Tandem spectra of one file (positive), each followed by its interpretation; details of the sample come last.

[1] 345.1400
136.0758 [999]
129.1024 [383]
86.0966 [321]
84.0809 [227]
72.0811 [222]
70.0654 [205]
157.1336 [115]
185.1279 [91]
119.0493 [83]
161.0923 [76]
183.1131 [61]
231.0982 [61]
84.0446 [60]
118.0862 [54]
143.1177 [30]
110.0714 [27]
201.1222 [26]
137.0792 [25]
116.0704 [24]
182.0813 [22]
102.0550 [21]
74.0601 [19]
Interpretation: Small ions: 161.0923 C6H13N2O3+, 157.1336 C8H17N2O+, 136.0758 C8H10NO+, 129.1024 C6H13N2O+, 86.0966 C5H12N+, 84.0809 C5H10N+, 72.0811 C4H10N+, 70.0654 C4H8N+. Commonly read as 136.0758 (tyrosine immonium), 86.0966 (leucine or isoleucine immonium), 84.0809 (lysine or pipecolate immonium), though other structures fit. Ranked ion formulas (unconfirmed): C13H21N4O7+, score 0.30. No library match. Retention time: 0.8 min.

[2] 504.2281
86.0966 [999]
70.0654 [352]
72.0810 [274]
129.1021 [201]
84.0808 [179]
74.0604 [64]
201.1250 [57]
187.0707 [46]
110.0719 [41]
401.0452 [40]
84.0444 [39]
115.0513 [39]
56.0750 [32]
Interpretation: Ion C20H34N5O10+, likely [M+H]+ of C20H33N5O10; structure open. This scan alone may not settle the call. Retention time: 0.8 min.

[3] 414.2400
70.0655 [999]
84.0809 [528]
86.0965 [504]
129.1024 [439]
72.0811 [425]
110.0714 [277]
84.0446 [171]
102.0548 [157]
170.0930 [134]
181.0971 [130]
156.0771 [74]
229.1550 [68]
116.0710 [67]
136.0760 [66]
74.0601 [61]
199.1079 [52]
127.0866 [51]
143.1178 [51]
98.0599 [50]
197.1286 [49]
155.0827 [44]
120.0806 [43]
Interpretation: Small ions: 129.1024 C6H13N2O+, 110.0714 C5H8N3+, 102.0548 C4H8NO2+, 86.0965 C5H12N+, 84.0809 C5H10N+, 84.0446 C4H6NO+, 72.0811 C4H10N+, 70.0655 C4H8N+. Commonly read as 110.0714 (histidine immonium), 86.0965 (leucine or isoleucine immonium), 84.0809 (lysine or pipecolate immonium), though other structures fit. Ranked ion formulas (unconfirmed): C23H32N3O4+, score 0.09. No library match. Retention time: 2.0 min.

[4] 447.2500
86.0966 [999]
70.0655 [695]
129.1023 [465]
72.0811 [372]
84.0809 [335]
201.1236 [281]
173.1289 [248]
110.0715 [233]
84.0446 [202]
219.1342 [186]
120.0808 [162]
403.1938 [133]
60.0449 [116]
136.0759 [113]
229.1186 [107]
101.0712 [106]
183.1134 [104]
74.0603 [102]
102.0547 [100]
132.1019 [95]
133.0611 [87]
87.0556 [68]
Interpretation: Small ions: 173.1289 C8H17N2O2+, 129.1023 C6H13N2O+, 110.0715 C5H8N3+, 86.0966 C5H12N+, 84.0809 C5H10N+, 84.0446 C4H6NO+, 72.0811 C4H10N+, 70.0655 C4H8N+. Commonly read as 110.0715 (histidine immonium), 86.0966 (leucine or isoleucine immonium), 84.0809 (lysine or pipecolate immonium), though other structures fit. Ranked ion formulas (unconfirmed): C24H35N2O6+, score 0.17. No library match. Retention time: 2.4 min.

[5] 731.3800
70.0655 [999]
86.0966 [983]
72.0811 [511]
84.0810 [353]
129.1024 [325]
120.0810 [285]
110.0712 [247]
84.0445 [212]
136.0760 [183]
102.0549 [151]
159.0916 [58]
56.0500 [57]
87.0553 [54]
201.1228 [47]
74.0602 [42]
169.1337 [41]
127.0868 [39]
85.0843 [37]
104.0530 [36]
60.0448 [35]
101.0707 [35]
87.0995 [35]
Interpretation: Small ions: 129.1024 C6H13N2O+, 120.0810 C8H10N+, 110.0712 C5H8N3+, 86.0966 C5H12N+, 84.0810 C5H10N+, 84.0445 C4H6NO+, 72.0811 C4H10N+, 70.0655 C4H8N+. Commonly read as 120.0810 (phenylalanine immonium), 110.0712 (histidine immonium), 86.0966 (leucine or isoleucine immonium), though other structures fit. No confident formula. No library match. Retention time: 3.6 min.

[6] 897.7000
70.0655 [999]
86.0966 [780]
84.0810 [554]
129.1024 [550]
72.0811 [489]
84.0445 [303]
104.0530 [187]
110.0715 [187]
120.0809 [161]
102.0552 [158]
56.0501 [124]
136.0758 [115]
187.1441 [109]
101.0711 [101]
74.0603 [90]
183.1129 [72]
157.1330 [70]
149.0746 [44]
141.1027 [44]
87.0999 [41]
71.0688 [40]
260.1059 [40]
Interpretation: Small ions: 129.1024 C6H13N2O+, 120.0809 C8H10N+, 110.0715 C5H8N3+, 86.0966 C5H12N+, 84.0810 C5H10N+, 84.0445 C4H6NO+, 72.0811 C4H10N+, 70.0655 C4H8N+. Commonly read as 120.0809 (phenylalanine immonium), 110.0715 (histidine immonium), 86.0966 (leucine or isoleucine immonium), though other structures fit. No confident formula. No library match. Retention time: 3.7 min.

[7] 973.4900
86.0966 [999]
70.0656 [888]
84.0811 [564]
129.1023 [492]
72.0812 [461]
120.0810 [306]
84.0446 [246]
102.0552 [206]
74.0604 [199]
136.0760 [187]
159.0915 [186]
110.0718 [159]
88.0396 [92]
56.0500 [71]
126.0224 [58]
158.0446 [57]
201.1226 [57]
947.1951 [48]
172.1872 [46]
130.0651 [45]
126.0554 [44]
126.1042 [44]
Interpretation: Best ion formula, uncertain: C50H67N8O12+. The selected precursor is its M+2 isotope peak. Retention time: 3.9 min.

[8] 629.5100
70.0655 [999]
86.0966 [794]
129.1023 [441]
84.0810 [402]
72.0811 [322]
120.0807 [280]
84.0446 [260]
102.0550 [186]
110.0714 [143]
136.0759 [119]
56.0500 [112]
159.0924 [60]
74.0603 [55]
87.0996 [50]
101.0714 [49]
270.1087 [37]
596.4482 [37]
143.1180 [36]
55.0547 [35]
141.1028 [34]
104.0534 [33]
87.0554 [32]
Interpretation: Small ions: 129.1023 C6H13N2O+, 120.0807 C8H10N+, 102.0550 C4H8NO2+, 86.0966 C5H12N+, 84.0810 C5H10N+, 84.0446 C4H6NO+, 72.0811 C4H10N+, 70.0655 C4H8N+. Commonly read as 120.0807 (phenylalanine immonium), 86.0966 (leucine or isoleucine immonium), 84.0810 (lysine or pipecolate immonium), though other structures fit. Ranked ion formulas (unconfirmed): C35H69N2O7+, score 0.75. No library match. Retention time: 4.0 min.

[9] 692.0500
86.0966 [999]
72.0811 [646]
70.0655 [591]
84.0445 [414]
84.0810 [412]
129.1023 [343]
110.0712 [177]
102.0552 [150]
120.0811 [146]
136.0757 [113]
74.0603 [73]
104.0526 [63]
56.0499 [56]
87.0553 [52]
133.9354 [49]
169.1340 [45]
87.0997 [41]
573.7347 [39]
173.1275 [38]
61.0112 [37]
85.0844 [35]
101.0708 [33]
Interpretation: Small ions: 129.1023 C6H13N2O+, 110.0712 C5H8N3+, 102.0552 C4H8NO2+, 86.0966 C5H12N+, 84.0810 C5H10N+, 84.0445 C4H6NO+, 72.0811 C4H10N+, 70.0655 C4H8N+. Commonly read as 110.0712 (histidine immonium), 86.0966 (leucine or isoleucine immonium), 84.0810 (lysine or pipecolate immonium), though other structures fit. No confident formula. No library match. Retention time: 4.4 min.

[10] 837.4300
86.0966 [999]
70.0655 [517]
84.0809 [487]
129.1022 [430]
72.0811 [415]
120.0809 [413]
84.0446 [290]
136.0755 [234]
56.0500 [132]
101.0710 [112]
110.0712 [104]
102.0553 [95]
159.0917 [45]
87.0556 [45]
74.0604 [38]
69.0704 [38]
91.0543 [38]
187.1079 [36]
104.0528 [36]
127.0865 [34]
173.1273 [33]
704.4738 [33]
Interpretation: Small ions: 129.1022 C6H13N2O+, 120.0809 C8H10N+, 86.0966 C5H12N+, 84.0809 C5H10N+, 84.0446 C4H6NO+, 72.0811 C4H10N+, 70.0655 C4H8N+, 56.0500 C3H6N+. Commonly read as 120.0809 (phenylalanine immonium), 86.0966 (leucine or isoleucine immonium), 84.0809 (lysine or pipecolate immonium), though other structures fit. No confident formula. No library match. Retention time: 4.4 min.

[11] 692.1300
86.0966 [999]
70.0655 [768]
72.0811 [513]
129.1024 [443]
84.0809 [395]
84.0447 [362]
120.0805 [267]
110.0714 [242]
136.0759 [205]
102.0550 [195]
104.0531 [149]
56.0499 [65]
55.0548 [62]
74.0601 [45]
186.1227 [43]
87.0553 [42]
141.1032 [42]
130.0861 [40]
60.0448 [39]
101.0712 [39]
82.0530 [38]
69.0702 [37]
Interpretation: Small ions: 129.1024 C6H13N2O+, 120.0805 C8H10N+, 110.0714 C5H8N3+, 86.0966 C5H12N+, 84.0809 C5H10N+, 84.0447 C4H6NO+, 72.0811 C4H10N+, 70.0655 C4H8N+. Commonly read as 120.0805 (phenylalanine immonium), 110.0714 (histidine immonium), 86.0966 (leucine or isoleucine immonium), though other structures fit. No confident formula. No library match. Retention time: 4.5 min.

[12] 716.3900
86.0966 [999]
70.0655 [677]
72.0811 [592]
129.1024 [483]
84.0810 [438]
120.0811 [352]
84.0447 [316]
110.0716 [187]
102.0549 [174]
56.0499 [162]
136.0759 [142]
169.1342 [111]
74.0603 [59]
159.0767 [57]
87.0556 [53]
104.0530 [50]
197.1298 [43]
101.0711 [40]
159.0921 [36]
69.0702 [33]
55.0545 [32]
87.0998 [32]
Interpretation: Small ions: 129.1024 C6H13N2O+, 120.0811 C8H10N+, 102.0549 C4H8NO2+, 86.0966 C5H12N+, 84.0810 C5H10N+, 84.0447 C4H6NO+, 72.0811 C4H10N+, 70.0655 C4H8N+. Commonly read as 120.0811 (phenylalanine immonium), 86.0966 (leucine or isoleucine immonium), 84.0810 (lysine or pipecolate immonium), though other structures fit. No confident formula. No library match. Retention time: 4.5 min.

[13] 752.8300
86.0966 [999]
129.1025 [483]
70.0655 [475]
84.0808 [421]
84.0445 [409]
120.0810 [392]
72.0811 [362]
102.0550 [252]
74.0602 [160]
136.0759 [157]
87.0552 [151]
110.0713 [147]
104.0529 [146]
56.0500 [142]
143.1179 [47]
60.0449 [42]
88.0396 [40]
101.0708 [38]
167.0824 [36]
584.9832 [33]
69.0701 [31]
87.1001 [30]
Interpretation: Small ions: 129.1025 C6H13N2O+, 120.0810 C8H10N+, 102.0550 C4H8NO2+, 86.0966 C5H12N+, 84.0808 C5H10N+, 84.0445 C4H6NO+, 72.0811 C4H10N+, 70.0655 C4H8N+. Commonly read as 120.0810 (phenylalanine immonium), 86.0966 (leucine or isoleucine immonium), 84.0808 (lysine or pipecolate immonium), though other structures fit. No confident formula. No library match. Retention time: 4.6 min.

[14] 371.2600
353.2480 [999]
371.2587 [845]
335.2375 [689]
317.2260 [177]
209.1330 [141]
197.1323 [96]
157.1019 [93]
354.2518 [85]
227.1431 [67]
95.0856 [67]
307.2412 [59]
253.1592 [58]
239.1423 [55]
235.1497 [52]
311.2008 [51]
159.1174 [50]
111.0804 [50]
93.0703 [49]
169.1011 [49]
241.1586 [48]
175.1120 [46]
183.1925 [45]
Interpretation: Best ion formula, uncertain: C24H35O3+. Likely class: Steroids and steroid derivatives. This scan alone may not settle the call. Retention time: 4.6 min.
Possible structures (probability): 3-Oxo-5beta-chola-7,9(11)-dien-24-oic Acid, CC(CCC(=O)O)C1CCC2C3=CCC4CC(=O)CCC4(C)C3=CCC21C as [M+H]+: 9%; 7-Ketodeoxycholic acid, CC(CCC(=O)O)C1CCC2C3C(=O)CC4CC(O)CCC4(C)C3CC(O)C12C as [M+H-2H2O]+: 5%; C=CCC(C)C1CCC2C3C(=O)CC4CC(=O)CCC4(C)C3CC(=O)C12C as [M+H]+: 4%; something else: 82%

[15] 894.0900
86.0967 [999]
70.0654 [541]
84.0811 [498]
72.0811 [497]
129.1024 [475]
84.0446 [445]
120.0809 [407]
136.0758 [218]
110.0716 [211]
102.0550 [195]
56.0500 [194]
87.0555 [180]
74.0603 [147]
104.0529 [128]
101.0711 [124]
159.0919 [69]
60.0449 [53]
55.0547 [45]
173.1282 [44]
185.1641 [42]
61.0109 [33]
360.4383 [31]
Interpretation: Small ions: 136.0758 C8H10NO+, 129.1024 C6H13N2O+, 120.0809 C8H10N+, 86.0967 C5H12N+, 84.0811 C5H10N+, 84.0446 C4H6NO+, 72.0811 C4H10N+, 70.0654 C4H8N+. Commonly read as 136.0758 (tyrosine immonium), 120.0809 (phenylalanine immonium), 86.0967 (leucine or isoleucine immonium), though other structures fit. No confident formula. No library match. Retention time: 4.9 min.

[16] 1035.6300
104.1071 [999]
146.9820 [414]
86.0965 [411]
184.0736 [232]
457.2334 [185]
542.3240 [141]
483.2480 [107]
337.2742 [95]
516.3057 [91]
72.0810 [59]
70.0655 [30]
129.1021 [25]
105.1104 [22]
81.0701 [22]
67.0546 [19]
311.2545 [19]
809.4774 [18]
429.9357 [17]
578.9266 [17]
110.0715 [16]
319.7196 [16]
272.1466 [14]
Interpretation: Small ions: 104.1071 C5H14NO+, 86.0965 C5H12N+, 72.0810 C4H10N+. Commonly read as 104.1071 (choline), though other structures fit. No confident formula. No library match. Retention time: 5.9 min.

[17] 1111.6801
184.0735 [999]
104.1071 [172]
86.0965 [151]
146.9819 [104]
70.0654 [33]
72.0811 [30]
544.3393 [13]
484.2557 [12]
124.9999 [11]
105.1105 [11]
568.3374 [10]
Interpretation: Small ions: 104.1071 C5H14NO+, 86.0965 C5H12N+. Commonly read as 104.1071 (choline), though other structures fit. No confident formula. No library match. Retention time: 6.0 min.

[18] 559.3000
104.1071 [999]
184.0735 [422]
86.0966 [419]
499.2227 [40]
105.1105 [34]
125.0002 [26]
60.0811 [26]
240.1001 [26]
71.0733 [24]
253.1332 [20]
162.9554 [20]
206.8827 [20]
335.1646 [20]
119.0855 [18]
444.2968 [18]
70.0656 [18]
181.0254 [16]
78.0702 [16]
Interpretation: Small ions: 104.1071 C5H14NO+, 86.0966 C5H12N+. Commonly read as 104.1071 (choline), though other structures fit. No confident formula. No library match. Retention time: 6.0 min.

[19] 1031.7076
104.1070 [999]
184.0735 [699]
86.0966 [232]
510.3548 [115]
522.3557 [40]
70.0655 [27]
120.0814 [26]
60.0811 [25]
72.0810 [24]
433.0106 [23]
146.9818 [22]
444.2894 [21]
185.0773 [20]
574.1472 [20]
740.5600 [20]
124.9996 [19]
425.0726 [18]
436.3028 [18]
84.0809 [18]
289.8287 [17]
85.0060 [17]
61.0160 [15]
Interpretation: Small ions: 104.1070 C5H14NO+, 86.0966 C5H12N+. Commonly read as 104.1070 (choline), though other structures fit. No confident formula. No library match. Retention time: 6.5 min.

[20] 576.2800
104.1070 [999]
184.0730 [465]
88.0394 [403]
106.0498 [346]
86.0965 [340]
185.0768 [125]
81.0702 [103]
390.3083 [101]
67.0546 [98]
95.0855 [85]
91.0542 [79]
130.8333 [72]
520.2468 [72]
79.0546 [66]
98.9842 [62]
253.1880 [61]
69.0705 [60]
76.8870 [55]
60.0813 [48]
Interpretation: Small ions: 106.0498 C3H8NO3+, 104.1070 C5H14NO+, 95.0855 C7H11+, 91.0542 C7H7+, 88.0394 C3H6NO2+, 86.0965 C5H12N+, 81.0702 C6H9+, 67.0546 C5H7+. Commonly read as 104.1070 (choline), though other structures fit. No confident formula. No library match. Retention time: 6.5 min.

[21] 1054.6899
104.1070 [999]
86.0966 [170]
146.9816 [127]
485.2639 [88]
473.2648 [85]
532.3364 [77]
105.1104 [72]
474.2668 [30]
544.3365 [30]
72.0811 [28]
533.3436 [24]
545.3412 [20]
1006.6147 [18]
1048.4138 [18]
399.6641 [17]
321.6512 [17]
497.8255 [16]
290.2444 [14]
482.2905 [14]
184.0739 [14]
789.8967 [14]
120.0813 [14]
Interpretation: Small ions: 104.1070 C5H14NO+, 86.0966 C5H12N+. Commonly read as 104.1070 (choline), though other structures fit. No confident formula. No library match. Retention time: 6.5 min.

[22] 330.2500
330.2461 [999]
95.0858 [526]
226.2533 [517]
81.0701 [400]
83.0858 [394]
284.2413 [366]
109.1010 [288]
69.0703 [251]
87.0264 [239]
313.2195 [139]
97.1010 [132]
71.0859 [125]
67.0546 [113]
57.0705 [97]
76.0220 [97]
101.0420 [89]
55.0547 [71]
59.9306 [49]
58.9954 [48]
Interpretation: Small ions: 109.1010 C8H13+, 97.1010 C7H13+, 95.0858 C7H11+, 83.0858 C6H11+, 81.0701 C6H9+, 71.0859 C5H11+, 69.0703 C5H9+, 67.0546 C5H7+. No confident formula. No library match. Retention time: 6.6 min.

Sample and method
Organism or sample type: Mus musculus
Acquired on: Q Exactive
Study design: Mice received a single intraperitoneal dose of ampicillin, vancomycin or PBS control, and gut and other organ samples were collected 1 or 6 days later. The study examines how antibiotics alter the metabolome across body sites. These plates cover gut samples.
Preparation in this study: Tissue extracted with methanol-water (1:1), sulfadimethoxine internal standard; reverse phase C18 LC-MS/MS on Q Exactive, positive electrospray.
Extract: methanol-water (1:1)
Method: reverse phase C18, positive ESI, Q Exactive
Material: duodenum
Dataset: ABX 3D Mouse Plates 1-16
MassIVE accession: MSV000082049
